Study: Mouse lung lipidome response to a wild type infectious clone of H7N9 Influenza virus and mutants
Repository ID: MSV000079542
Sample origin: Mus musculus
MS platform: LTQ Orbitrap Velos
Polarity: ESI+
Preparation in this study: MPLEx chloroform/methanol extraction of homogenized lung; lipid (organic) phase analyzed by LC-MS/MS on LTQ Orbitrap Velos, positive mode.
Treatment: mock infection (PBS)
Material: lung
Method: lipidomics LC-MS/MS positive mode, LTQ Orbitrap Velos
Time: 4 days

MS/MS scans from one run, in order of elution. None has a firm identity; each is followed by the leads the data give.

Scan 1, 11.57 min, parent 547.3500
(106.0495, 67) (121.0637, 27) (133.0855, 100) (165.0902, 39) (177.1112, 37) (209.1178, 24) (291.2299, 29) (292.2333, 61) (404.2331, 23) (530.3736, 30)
Low-mass fragments fit 133.0855 C6H13O3+, 106.0495 C3H8NO3+. Often a marker: 133.0855 (polyethylene glycol unit); isomers are possible. Candidate ion formulas, none certain: C34H47N2O4+ (score 0.12, explains 58%).

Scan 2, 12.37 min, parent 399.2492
(95.0852, 26) [C7H11+] (121.1005, 29) [C9H13+] (135.1163, 38) [C10H15+] (143.0096, 29) [C2H8O5P+] (144.1012, 100) (199.0718, 70) [C6H16O5P+] (219.2095, 45) [C16H27+ (C2H13O7P lost)] (237.2199, 60) [C16H29O+ (C2H11O6P lost)] (339.2518, 90) (340.2545, 36)
Ion formula probably C18H40O7P+.

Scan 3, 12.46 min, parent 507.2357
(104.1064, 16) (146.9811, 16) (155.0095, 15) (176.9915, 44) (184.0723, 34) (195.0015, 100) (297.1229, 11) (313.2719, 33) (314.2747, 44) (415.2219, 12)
Low-mass fragments fit 104.1064 C5H14NO+. Often a marker: 104.1064 (choline); isomers are possible.

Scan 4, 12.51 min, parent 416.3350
(103.0385, 9) [C4H7O3+] (121.1007, 3) [C9H13+] (135.1160, 3) [C10H15+] (144.1012, 18) [C7H14NO2+] (145.0488, 30) [C6H9O4+] (149.1311, 3) [C11H17+] (219.2090, 4) [C16H27+ (C7H19NO5 lost)] (237.2198, 4) [C16H29O+ (C7H17NO4 lost)] (339.2512, 8) [C20H35O4+ (C3H11NO lost)] (416.3353, 100) [C23H46NO5+ (precursor)]
Probably CAR 16:0;O, C23H45NO5, as [M+H]+.

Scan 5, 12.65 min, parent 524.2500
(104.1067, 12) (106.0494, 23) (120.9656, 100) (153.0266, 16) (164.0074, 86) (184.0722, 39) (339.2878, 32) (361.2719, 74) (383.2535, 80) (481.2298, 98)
Low-mass fragments fit 106.0494 C3H8NO3+, 104.1067 C5H14NO+.

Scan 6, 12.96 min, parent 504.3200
(100.1114, 6) (119.0849, 7) [C9H11+] (204.1815, 7) (271.2324, 7) (361.2720, 23) (362.2756, 20) (363.2788, 100) (375.1704, 27) [C21H28O4P+ (C8H19N lost)] (431.2327, 25) [C25H36O4P+ (C4H11N lost)] (487.2947, 12) [C29H44O4P+ (NH3 lost)]
Ion formula probably C29H47NO4P+.
Chance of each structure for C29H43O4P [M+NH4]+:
CC(C)(C)c1cc2c(c(C(C)(C)C)c1)OP(=O)(O)Oc1c(cc(C(C)(C)C)cc1C(C)(C)C)C2 (0.28)
COP1(=O)Oc2c(cc(C(C)(C)C)cc2C(C)(C)C)-c2cc(C(C)(C)C)cc(C(C)(C)C)c2O1 (0.04)
other (0.68)

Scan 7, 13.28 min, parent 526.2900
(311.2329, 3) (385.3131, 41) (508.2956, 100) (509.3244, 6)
Ion formula C27H45NO7P+; adduct and structure open. A better scan would help confirm this. Much of the strong signal is not assigned to this ion.

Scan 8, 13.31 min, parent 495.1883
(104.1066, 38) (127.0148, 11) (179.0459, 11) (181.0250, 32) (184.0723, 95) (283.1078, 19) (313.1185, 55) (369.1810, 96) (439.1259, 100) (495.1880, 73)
Neutral losses: C4H8 to 439.1259. Low-mass fragments fit 104.1066 C5H14NO+. Often a marker: 104.1066 (choline); isomers are possible.

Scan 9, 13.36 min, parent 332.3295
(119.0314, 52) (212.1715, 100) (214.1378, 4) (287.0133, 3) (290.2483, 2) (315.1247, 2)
Ion formula C23H42N+; adduct and structure open. A better scan would help confirm this. Much of the strong signal is not assigned to this ion.

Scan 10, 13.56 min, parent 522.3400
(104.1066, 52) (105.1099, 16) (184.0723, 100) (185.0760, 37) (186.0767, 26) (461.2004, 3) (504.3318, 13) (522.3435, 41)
Neutral losses: H2O to 504.3318. Low-mass fragments fit 104.1066 C5H14NO+. Often a marker: 104.1066 (choline); isomers are possible.

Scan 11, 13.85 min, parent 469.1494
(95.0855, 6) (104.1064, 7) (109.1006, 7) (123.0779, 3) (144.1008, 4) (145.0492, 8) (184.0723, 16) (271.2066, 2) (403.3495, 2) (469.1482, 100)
Low-mass fragments fit 109.1006 C8H13+, 104.1064 C5H14NO+, 95.0855 C7H11+. Often a marker: 104.1064 (choline); isomers are possible.

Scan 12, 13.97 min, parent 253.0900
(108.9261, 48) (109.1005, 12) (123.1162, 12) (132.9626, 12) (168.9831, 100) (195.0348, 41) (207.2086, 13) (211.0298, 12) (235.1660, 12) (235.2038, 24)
Low-mass fragments fit 123.1162 C9H15+, 109.1005 C8H13+.

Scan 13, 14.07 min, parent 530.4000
(103.0386, 100) [C4H7O3+] (133.0853, 43) (157.0489, 19) [C7H9O4+] (165.0903, 28) [C10H13O2+] (203.1786, 28) [C15H23+] (291.2303, 38) [C19H31O2+] (359.2047, 49) [C18H31O7+ (C11H25N lost)] (389.2658, 83) (485.3444, 24) [C27H49O7+ (C2H7N lost)] (530.4037, 31) [C29H56NO7+ (precursor)]
Ion C29H56NO7+, likely [M+NH4]+ of C29H52O7; structure open.
Chance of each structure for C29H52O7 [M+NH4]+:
CCCCCCCCCc1ccc(OCCOCCOCCOCCOCCOCCOCC)cc1 (0.07)
CCCCCCCCCCCc1ccc(OCCOCCOCCOCCOCCOCCO)cc1 (in silico) (0.03)
CC(C)OCCOCCOCCOCCOCCOCCOc1ccc(C(C)(C)CC(C)(C)C)cc1 (in silico) (0.03)
other (0.87)

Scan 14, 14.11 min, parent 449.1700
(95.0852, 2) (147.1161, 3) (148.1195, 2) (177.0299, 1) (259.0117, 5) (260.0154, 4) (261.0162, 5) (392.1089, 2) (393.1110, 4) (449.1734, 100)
Low-mass fragments fit 147.1161 C11H15+, 95.0852 C7H11+.

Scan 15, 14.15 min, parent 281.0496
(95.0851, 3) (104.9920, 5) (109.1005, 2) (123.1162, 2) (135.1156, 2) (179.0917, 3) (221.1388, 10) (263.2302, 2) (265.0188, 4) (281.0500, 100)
Not annotated.

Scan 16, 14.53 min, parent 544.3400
(104.1066, 44) [C5H14NO+] (184.0723, 100) [C5H15NO4P+] (258.1085, 2) (443.0777, 2) (499.1385, 4) (526.3259, 9) [C28H49NO6P+ (H2O lost)] (544.3371, 24) [C28H51NO7P+ (precursor)]
Probably LPC 20:4, C28H50NO7P, as [M+H]+.

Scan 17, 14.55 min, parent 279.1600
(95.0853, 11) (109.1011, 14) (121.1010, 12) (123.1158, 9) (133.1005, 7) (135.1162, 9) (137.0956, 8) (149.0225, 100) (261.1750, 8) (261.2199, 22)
Low-mass fragments fit 137.0956 C9H13O+, 135.1162 C10H15+, 133.1005 C10H13+, 123.1158 C9H15+, 121.1010 C9H13+, 109.1011 C8H13+, 95.0853 C7H11+. Candidate ion formulas, none certain: C13H27O4S+ (score 0.36, explains 71%).

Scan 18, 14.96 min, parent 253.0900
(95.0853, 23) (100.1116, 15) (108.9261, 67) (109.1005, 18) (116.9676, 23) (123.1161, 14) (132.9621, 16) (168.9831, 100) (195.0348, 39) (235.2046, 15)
Low-mass fragments fit 123.1161 C9H15+, 109.1005 C8H13+, 95.0853 C7H11+.

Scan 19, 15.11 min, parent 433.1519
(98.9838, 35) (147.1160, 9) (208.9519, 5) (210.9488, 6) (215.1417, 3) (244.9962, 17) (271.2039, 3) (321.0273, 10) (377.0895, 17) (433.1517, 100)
Neutral losses: C4H8 to 377.0895. Low-mass fragments fit 147.1160 C11H15+.

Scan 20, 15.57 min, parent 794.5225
(117.0541, 100) [C5H9O3+] (121.0641, 12) [C8H9O+] (133.0853, 13) [C6H13O3+] (147.0794, 10) [C10H11O+] (149.0952, 6) [C10H13O+] (161.0801, 16) [C7H13O4+] (165.0901, 10) [C10H13O2+] (247.2042, 43) [C17H27O+] (249.1315, 4) (291.2303, 44) [C19H31O2+]
[M+NH4]+ of C40H72O14; a weak lead is CCCCCCCCCc1ccc(OCCOCCOCCOCCOCCOCCOCCOCCOCCOCCOCCOCC(=O)OC)cc1 or something close to it. Likely class: Phenol ethers.
Chance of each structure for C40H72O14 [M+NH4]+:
CCCCCCCCCc1ccc(OCCOCCOCCOCCOCCOCCOCCOCCOCCOCCOCCOCC(=O)OC)cc1 (0.29)
CCCCCCCCCc1ccc(OCCOCCOCCOCCOCCOCCOCCOCCOCCOCCOCCOCCC(=O)O)cc1 (0.14)
other (0.57)

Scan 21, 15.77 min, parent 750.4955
(117.0542, 100) [C5H9O3+] (121.0643, 14) [C8H9O+] (133.0852, 10) [C6H13O3+] (147.0797, 12) [C10H11O+] (149.0956, 5) [C10H13O+] (161.0800, 15) [C7H13O4+] (165.0902, 9) [C10H13O2+] (184.0722, 10) [C9H12O4+•] (247.2043, 39) [C17H27O+] (291.2304, 43) [C19H31O2+]
[M+NH4]+ of C38H68O13; a weak lead is CCCCCCCCCc1ccc(OCCOCCOCCOCCOCCOCCOCCOCCOCCOCCOCC(=O)OC)cc1 or something close to it. Likely class: Phenol ethers.
Chance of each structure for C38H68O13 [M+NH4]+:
CCCCCCCCCc1ccc(OCCOCCOCCOCCOCCOCCOCCOCCOCCOCCOCC(=O)OC)cc1 (0.42)
CCCCCCCCCc1ccc(OCCOCCOCCOCCOCCOCCOCCOCCOCCOCCOCCC(=O)O)cc1 (0.05)
other (0.53)

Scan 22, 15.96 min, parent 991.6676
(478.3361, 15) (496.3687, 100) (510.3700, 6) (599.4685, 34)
Ion formula C48H101N2O14P2+; adduct and structure open. A better scan would help confirm this.

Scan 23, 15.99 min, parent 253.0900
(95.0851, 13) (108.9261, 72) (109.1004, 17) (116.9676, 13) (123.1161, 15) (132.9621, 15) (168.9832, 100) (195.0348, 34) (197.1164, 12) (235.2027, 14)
Low-mass fragments fit 123.1161 C9H15+, 109.1004 C8H13+, 95.0851 C7H11+.

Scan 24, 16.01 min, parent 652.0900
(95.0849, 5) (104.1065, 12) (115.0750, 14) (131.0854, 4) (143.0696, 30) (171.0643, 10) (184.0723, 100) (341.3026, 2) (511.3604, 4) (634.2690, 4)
Low-mass fragments fit 143.0696 C7H11O3+, 115.0750 C6H11O2+, 104.1065 C5H14NO+. Candidate ion formulas, none certain: C30H22NO16+ (score 0.79, explains 72%).

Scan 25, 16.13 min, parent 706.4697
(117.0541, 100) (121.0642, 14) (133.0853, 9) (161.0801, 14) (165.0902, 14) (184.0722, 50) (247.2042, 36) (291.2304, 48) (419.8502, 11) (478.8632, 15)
Low-mass fragments fit 133.0853 C6H13O3+, 121.0642 C8H9O+, 117.0541 C5H9O3+.

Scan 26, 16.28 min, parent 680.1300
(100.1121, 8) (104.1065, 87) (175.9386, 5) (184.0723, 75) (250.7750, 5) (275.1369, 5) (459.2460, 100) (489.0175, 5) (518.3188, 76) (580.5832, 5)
Low-mass fragments fit 104.1065 C5H14NO+, 100.1121 C6H14N+. Often a marker: 104.1065 (choline); isomers are possible.

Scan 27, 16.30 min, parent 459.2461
(100.1122, 1) (146.9810, 36) [C2H5NaO4P+] (176.9914, 1) (257.2455, 1) (313.2722, 27) [C19H37O3+ (C2H4NaO4P lost)] (335.2559, 1) (339.2873, 1) (403.2013, 2) (415.2206, 3) (459.2459, 100) [C21H41NaO7P+ (precursor)]
[M+Na]+ of C21H41O7P; a weak lead is C=COP(=O)(O)OCC(O)COC(=O)CCCCCCCCCCCCCCC or something close to it. Likely class: Glycerophospholipids.
Chance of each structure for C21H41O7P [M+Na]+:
C=COP(=O)(O)OCC(O)COC(=O)CCCCCCCCCCCCCCC (0.25)
CCCCCCCCCCCCCCCC(=O)OCC(O)COP1(=O)OCCO1 (in silico) (0.10)
other (0.65)

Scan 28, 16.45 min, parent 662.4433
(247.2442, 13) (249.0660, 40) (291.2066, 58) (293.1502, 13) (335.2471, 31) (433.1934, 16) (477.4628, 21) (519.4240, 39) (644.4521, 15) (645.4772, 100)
Ion formula C34H64NO11+; adduct and structure open. A better scan would help confirm this. Much of the strong signal is not assigned to this ion.

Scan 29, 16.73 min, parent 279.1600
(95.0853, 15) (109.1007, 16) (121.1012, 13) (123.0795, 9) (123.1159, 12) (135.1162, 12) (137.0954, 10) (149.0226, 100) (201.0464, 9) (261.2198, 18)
Low-mass fragments fit 135.1162 C10H15+, 123.1159 C9H15+, 121.1012 C9H13+, 109.1007 C8H13+, 95.0853 C7H11+. Candidate ion formulas, none certain: C13H27O4S+ (score 0.33, explains 59%).

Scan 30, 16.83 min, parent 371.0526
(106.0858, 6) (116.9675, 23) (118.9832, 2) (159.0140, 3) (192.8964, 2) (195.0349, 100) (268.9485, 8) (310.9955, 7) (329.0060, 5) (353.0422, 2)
Reads as metal adduct ion.

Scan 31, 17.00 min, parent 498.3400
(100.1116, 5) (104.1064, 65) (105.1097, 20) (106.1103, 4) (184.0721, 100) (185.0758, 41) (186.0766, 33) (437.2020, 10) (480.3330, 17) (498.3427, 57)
Low-mass fragments fit 104.1064 C5H14NO+, 100.1116 C6H14N+. Often a marker: 104.1064 (choline); isomers are possible.

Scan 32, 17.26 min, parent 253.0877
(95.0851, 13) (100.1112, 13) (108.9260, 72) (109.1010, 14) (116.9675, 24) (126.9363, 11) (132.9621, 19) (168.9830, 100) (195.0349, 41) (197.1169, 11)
Low-mass fragments fit 109.1010 C8H13+, 95.0851 C7H11+.

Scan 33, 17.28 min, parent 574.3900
(117.0541, 100) [C5H9O3+] (121.0643, 21) [C8H9O+] (161.0801, 9) [C7H13O4+] (165.0902, 23) [C10H13O2+] (184.0723, 14) [C9H12O4+•] (185.0971, 23) (209.1159, 8) [C12H17O3+] (247.2043, 24) [C17H27O+] (291.2305, 40) [C19H31O2+] (513.2319, 10)
[M+NH4]+ of C30H52O9; a weak lead is CCCCCCCCCc1ccc(OCCOCCOCCOCCOCCOCCOCC(=O)OC)cc1 or something close to it.
Chance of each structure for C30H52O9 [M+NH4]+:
CCCCCCCCCc1ccc(OCCOCCOCCOCCOCCOCCOCC(=O)OC)cc1 (0.25)
CCCCCCCCCc1ccc(OCCOCCOCCOCCOCCOCCOCCC(=O)O)cc1 (0.14)
other (0.61)

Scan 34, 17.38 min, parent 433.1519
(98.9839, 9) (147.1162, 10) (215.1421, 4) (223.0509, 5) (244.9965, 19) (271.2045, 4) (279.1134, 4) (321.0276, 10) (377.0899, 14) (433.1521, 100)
Neutral losses: C4H8 to 377.0899. Low-mass fragments fit 147.1162 C11H15+.
